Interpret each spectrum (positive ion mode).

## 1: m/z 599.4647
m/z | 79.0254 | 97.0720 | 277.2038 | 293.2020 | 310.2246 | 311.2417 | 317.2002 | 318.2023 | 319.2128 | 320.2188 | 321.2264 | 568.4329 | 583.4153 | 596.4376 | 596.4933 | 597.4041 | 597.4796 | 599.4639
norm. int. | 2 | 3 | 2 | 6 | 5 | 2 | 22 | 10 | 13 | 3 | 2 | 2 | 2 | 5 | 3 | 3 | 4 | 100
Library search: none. Formula candidates: C33H63N2O7+ 0.15. Retention time: 7.7 min.

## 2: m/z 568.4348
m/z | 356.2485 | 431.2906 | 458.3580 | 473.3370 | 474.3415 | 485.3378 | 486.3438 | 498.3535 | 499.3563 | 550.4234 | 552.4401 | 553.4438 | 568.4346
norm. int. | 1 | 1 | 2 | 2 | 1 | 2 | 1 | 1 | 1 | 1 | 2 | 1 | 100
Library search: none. Formula candidates: C31H58N3O6+ 0.18. Precursor loses H2O to 550.4234. Retention time: 7.8 min.

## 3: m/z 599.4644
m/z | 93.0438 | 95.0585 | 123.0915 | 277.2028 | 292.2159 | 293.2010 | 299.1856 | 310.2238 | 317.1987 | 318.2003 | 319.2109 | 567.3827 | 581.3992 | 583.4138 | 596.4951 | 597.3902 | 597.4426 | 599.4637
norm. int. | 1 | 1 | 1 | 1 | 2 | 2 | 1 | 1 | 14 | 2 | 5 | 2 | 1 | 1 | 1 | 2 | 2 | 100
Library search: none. Formula candidates: C33H63N2O7+ 0.18. Fragments with one fitting formula: 123.0915 C7H11N2+. Retention time: 7.7 min.

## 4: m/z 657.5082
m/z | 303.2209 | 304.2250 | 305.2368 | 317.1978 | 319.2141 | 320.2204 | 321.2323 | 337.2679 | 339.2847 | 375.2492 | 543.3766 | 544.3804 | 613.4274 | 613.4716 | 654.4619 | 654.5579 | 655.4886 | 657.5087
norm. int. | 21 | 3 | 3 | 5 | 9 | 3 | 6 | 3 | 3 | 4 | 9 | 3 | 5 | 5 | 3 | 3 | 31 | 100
Best ion formula, uncertain: C39H70NaO6+. This spectrum alone may not be enough to confirm it. Retention time: 7.8 min.

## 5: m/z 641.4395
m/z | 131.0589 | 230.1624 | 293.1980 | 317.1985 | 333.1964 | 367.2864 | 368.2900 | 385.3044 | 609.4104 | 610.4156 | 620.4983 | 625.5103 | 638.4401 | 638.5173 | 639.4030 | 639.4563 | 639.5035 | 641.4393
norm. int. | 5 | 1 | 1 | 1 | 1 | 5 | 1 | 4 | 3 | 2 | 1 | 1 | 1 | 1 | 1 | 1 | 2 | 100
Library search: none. No confident formula. Precursor loses CH4O to 609.4104. Retention time: 7.7 min.

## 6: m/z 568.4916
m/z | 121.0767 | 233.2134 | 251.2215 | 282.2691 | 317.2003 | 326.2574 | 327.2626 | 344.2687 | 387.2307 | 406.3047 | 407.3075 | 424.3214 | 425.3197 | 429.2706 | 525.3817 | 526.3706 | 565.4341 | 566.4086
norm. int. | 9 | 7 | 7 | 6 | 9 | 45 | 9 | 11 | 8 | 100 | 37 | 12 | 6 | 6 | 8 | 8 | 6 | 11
Best ion formula, uncertain: C34H66NO5+. Another ion of the same compound would help confirm this. Much of the strong signal is not assigned to this ion. Retention time: 8.0 min.

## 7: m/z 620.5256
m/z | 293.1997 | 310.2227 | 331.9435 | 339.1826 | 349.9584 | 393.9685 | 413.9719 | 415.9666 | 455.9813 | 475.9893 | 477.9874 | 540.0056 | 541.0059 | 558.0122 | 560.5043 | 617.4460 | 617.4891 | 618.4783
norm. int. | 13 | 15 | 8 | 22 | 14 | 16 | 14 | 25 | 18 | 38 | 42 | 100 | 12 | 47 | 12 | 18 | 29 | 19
Reads as inorganic or metal-containing ion. Retention time: 8.1 min.

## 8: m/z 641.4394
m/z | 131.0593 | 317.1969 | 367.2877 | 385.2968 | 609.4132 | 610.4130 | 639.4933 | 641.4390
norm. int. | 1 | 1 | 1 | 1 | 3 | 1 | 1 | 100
ion | - | C16H29O6+ | - | C22H41O5+ | C36H58NaO6+ (CH4O lost) | - | - | C37H62NaO7+ precursor
Best ion formula, uncertain: C37H62NaO7+. Retention time: 7.7 min.

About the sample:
Source: Ramariopsis kunzei
Mass spectrometer: impact HD
Study design: Wild mushroom fruiting bodies collected at a regional mushroom festival were profiled by untargeted LC-MS/MS to catalogue their metabolites. Samples are many different species with no treatment groups; blanks and QC runs are included.
Extract: methanol
Setting: wild collected, mushroom festival, rural
Material: mushroom fruiting body tissue
Title: Mount Pisgah Mushrooms 2019 Samples
MassIVE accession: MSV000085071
